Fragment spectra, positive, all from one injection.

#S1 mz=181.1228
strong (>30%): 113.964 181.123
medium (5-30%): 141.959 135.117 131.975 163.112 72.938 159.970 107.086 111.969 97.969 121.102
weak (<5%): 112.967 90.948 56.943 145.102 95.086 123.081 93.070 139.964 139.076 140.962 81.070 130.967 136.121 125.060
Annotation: Ion formula probably C11H17O2+. The call may need more than this one scan. Some main peaks are unassigned, so the spectrum may be mixed.

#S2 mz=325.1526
strong (>30%): 325.152 [C17H22N2NaO3+ precursor]
weak (<5%): 81.070 [C6H9+] 289.180 95.086 [C7H11+] 273.185 109.101 [C8H13+] 308.222 107.086 [C8H11+] 121.101 [C9H13+] 303.089 291.196 93.070 [C7H9+] 133.102 [C10H13+] 271.170 119.086 [C9H11+] 123.081 [C8H11O+] 105.070 [C8H9+] 151.076 [C9H11O2+] 261.185 67.055 [C5H7+] 131.086 [C10H11+] 285.079 97.065 [C6H9O+] 69.070 [C5H9+] 147.117 [C11H15+] 145.102 [C11H13+] 135.117 [C10H15+] 83.086 [C6H11+]
Annotation: Tentatively CCC1=C(C)C(=O)NC1=Cc1[nH]c(C)c(CCC(=O)O)c1C or a related isomer (C17H22N2O3, [M+Na]+). Another ion of the same compound would help confirm this. (p = 0.51).

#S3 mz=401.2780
strong (>30%): 401.278 [C22H38N2NaO3+ precursor]
weak (<5%): 383.268 [C22H36N2NaO2+ (loss of H2O)] 181.086 [C10H13O3+] 81.070 [C6H9+] 95.086 [C7H11+]
Annotation: Ion formula probably C22H38N2NaO3+. Class: Prenol lipids. (p = 0.61).
Candidates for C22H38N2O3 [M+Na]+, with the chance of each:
  CNC(C)(C)C1CCC(C)(C2CCC(C)(NC=O)C3CCC(C)=CC32O)O1: 0.10
  CC(=O)NC1CCC2(C)CCC(C(C)C(=O)NC3CCCC3)C(O)C2C1C: 0.06
  CC(C)NC(=O)C(C)C1CCC2(C)CCC(NC(=O)C3CC3)C(C)C2C1O: 0.05
  CNC1(C)CCC(C2(C)CCC(C(C)(C)NC=O)O2)C2(O)C=C(C)CCC12: 0.04
  CC(=O)NC1CCC2(C)CCC(C(C)C(=O)N3CCCCC3)C(O)C2C1C: 0.04
  other: 0.71

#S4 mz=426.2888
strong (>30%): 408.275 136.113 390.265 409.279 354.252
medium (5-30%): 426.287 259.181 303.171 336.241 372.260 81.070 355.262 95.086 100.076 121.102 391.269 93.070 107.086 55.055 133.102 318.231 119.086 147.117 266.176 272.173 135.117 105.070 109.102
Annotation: By mass alone: 147.117 C11H15+, 136.113 C9H14N+, 135.117 C10H15+, 133.102 C10H13+, 121.102 C9H13+, 119.086 C9H11+, 109.102 C8H13+, 107.086 C8H11+, 105.070 C8H9+, 100.076 C5H10NO+, 95.086 C7H11+, 93.070 C7H9+, 81.070 C6H9+, 55.055 C4H7+.

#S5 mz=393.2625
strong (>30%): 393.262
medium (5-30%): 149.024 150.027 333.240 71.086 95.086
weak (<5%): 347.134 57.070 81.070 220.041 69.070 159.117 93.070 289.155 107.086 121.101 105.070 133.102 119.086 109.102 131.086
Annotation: C21H38NaO5+; most likely C21H38O5 as [M+Na]+. No structure assigned.

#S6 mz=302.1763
strong (>30%): 243.149 302.175 [C18H24NO3+ precursor] 86.097 [C5H12N+]
medium (5-30%): 123.044 [C7H7O2+] 112.076 [C6H10NO+] 180.102 [C10H14NO2+] 166.087 [C9H12NO2+] 244.153 124.076 [C7H10NO+] 148.076 [C9H10NO+] 179.131 285.160
weak (<5%): 230.142 69.070 [C5H9+] 84.081 [C5H10N+] 249.185 138.092 [C8H12NO+] 201.092 180.139 189.091 182.154 149.060 267.149 217.086 121.101 257.165 175.076 226.123
Annotation: C18H24NO3+; most likely C18H23NO3 as [M+H]+. No structure assigned. (p = 0.84).
Candidates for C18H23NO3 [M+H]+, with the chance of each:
  O=C(C=CC=CCCc1ccc(O)c(O)c1)N1CCCCC1 (in silico): 0.17
  other: 0.83

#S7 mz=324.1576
strong (>30%): 324.157 [C18H23NNaO3+ precursor]
medium (5-30%): 95.086 [C7H11+] 237.040 109.101 [C8H13+] 289.180 81.070 [C6H9+] 107.086 [C8H11+] 93.070 [C7H9+] 69.070 [C5H9+]
weak (<5%): 121.101 [C9H13+] 307.190 166.123 [C10H16NO+] 133.102 [C10H13+] 147.117 [C11H15+] 271.171 [C18H23O2+ (loss of NNaO)] 83.049 [C5H7O+] 97.101 [C7H13+] 67.055 [C5H7+] 135.117 [C10H15+] 307.081 261.185 145.101 [C11H13+] 83.086 [C6H11+]
Annotation: C18H23NNaO3+; most likely C18H23NO3 as [M+Na]+. No structure assigned. Another ion of the same compound would help confirm this. (p = 0.79).

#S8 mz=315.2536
strong (>30%): 279.232 [C18H31O2+ (loss of 2 H2O)] 81.070 [C6H9+] 95.086 [C7H11+] 67.055 [C5H7+] 109.102 [C8H13+]
medium (5-30%): 121.102 [C9H13+] 123.117 [C9H15+] 85.101 [C6H13+] 113.096 [C7H13O+] 149.133 [C11H17+] 133.102 [C10H13+] 280.236 105.070 [C8H9+] 107.086 [C8H11+] 137.133 [C10H17+] 298.275 69.070 [C5H9+] 93.070 [C7H9+] 83.086 [C6H11+] 235.170 [C15H23O2+ (loss of C3H12O2)] 261.222 [C18H29O+ (loss of 3 H2O)] 135.117 [C10H15+] 147.117 [C11H15+] 71.086 [C5H11+] 159.117 [C12H15+] 145.102 [C11H13+] 173.133 [C13H17+] 119.086 [C9H11+]
Annotation: C18H35O4+; most likely C18H34O4 as [M+H]+. No structure assigned. Class: Fatty Acyls. (p = 0.92).
